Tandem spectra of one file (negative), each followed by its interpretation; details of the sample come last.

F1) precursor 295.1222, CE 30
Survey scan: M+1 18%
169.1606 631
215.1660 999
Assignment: Ion formula probably C12H23O6S-. A better scan would help confirm this. It comes off at 4.5 min.

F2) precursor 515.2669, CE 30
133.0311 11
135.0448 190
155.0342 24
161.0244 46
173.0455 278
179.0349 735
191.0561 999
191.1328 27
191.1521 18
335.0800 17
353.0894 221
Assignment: Ion formula probably C29H39O8-. This ion alone may not settle the call. The spectrum may be mixed. It comes off at 4.6 min.
Fragment ions: 135.0448 C8H7O2- | 161.0244 C9H5O3- | 173.0455 C7H9O5- | 179.0349 C9H7O4- | 191.0561 C7H11O6-

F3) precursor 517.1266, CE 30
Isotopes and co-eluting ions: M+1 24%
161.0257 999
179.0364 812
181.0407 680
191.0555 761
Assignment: Ion formula probably C25H23O12-. The selected precursor is its M+2 isotope peak. It comes off at 4.6 min.

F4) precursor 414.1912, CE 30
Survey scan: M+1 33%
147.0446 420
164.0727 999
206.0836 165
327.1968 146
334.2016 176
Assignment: Ion formula probably C23H28NO6-. It comes off at 4.6 min.

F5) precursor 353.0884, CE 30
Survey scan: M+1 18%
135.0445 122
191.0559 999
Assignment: Likely Chlorogenic Acid, O=C(C=Cc1ccc(O)c(O)c1)OC1CC(O)(C(=O)O)CC(O)C1O (C16H18O9, [M-H]-). It comes off at 4.6 min.
Ranked candidates for C16H18O9 [M-H]-: Chlorogenic Acid, O=C(C=Cc1ccc(O)c(O)c1)OC1CC(O)(C(=O)O)CC(O)C1O 78% | Cryptochlorogenic acid, O=C(C=Cc1ccc(O)c(O)c1)OC1C(O)CC(O)(C(=O)O)CC1O 7% | 1-Caffeoylquinic acid, O=C(C=Cc1ccc(O)c(O)c1)OC1(C(=O)O)CC(O)C(O)C(O)C1 4% | not listed 11%
Fragment ions: 135.0445 C8H7O2- | 191.0559 C7H11O6- quinate

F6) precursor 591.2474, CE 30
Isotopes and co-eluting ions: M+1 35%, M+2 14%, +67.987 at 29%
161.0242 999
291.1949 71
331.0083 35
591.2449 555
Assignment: Likely formula C30H40O12 ([M-H]-, ion C30H39O12-). A better scan would help confirm this. It comes off at 4.6 min.
Fragment ions: 161.0242 C9H5O3- | 591.2449 C30H39O12- (precursor)

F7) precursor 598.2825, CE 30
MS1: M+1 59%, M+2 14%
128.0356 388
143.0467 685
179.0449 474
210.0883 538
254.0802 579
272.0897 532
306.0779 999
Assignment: Ion formula probably C28H44N3O9S-. Class: Carboxylic acids and derivatives. It comes off at 4.6 min.
Fragment ions: 128.0356 C5H6NO3- | 143.0467 C5H7N2O3- | 210.0883 C9H12N3O3- | 254.0802 C12H14O6-• | 306.0779 C18H12NO4-

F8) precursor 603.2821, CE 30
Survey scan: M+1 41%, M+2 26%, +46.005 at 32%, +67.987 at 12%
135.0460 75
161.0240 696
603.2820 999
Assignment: Ion formula probably C32H43O11-. It comes off at 4.6 min.
Fragment ions: 135.0460 C8H7O2- | 161.0240 C9H5O3- | 603.2820 C32H43O11- (precursor)

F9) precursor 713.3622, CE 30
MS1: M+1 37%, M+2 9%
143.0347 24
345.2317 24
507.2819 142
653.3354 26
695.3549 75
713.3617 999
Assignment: Likely formula C32H58O17 ([M-H]-, ion C32H57O17-). A better scan would help confirm this. It comes off at 4.6 min.
Ranked candidates for C32H58O17 [M-H]-: CCCC(CCCCCCCCCC(=O)O)OC1OC(CO)C(O)C(O)C1OC1OC(CO)C(O)C(O)C1OC1OC(C)C(O)C(O)C1O 43% | CCCC(CCCCCCCC(O)CC(=O)O)OC1OC(C)C(O)C(O)C1OC1OC(CO)C(O)C(O)C1OC1OC(C)C(O)C(O)C1O 16% | not listed 41%
Fragment ions: 143.0347 C6H7O4- | 507.2819 C24H43O11- | 653.3354 C30H53O15- (C2H4O2 lost) | 713.3617 C32H57O17- (precursor)

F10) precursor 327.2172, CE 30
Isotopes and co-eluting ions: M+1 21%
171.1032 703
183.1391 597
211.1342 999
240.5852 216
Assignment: Ion formula probably C18H31O5-. It comes off at 4.7 min.
Fragment ions: 171.1032 C9H15O3- | 183.1391 C11H19O2- | 211.1342 C12H19O3-

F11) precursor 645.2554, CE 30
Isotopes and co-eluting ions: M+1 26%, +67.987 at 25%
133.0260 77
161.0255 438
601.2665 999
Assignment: Ion formula probably C33H41O13-. A better scan would help confirm this. It comes off at 4.7 min.
Fragment ions: 601.2665 C32H41O11- (CO2 lost)

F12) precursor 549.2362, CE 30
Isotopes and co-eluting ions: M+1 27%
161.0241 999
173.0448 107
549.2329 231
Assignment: Ion formula probably C28H37O11-. A better scan would help confirm this. It comes off at 4.7 min.
Fragment ions: 161.0241 C9H5O3- | 173.0448 C7H9O5- | 549.2329 C28H37O11- (precursor)

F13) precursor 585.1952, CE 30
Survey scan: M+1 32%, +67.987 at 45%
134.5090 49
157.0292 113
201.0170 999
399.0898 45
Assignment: Likely formula C28H36O12 ([M+Na-2H]-, ion C28H34NaO12-). This ion alone may not settle the call. It comes off at 4.7 min.
Fragment ions: 201.0170 C9H6NaO4- | 399.0898 C15H20NaO11-

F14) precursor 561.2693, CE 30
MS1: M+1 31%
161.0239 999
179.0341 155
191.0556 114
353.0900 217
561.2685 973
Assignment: Likely formula C30H42O10 ([M-H]-, ion C30H41O10-). A better scan would help confirm this. It comes off at 4.7 min.
Fragment ions: 161.0239 C9H5O3- | 179.0341 C9H7O4- | 191.0556 C7H11O6- | 561.2685 C30H41O10- (precursor)

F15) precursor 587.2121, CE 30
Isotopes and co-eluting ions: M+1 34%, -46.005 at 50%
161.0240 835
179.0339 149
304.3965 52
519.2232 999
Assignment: Ion formula probably C28H36NaO12-. This ion alone may not settle the call. It comes off at 4.7 min.
Fragment ions: 161.0240 C9H5O3- | 179.0339 C9H7O4- | 519.2232 C27H35O10- (CHNaO2 lost)

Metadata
Species: Ipomoea batatas
Mass spectrometer: Shimadzu LCMS-9030
Study design: Leaf metabolite profiles of four sweet potato cultivars grown in a randomized block trial in South Africa were compared by untargeted LC-MS. The aim was to find biochemical differences between cultivars.
Material: leaves
Strain: Blesbok
Method: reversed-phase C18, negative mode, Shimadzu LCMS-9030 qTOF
Extract: 80% methanol
Run details: number: 1
Study: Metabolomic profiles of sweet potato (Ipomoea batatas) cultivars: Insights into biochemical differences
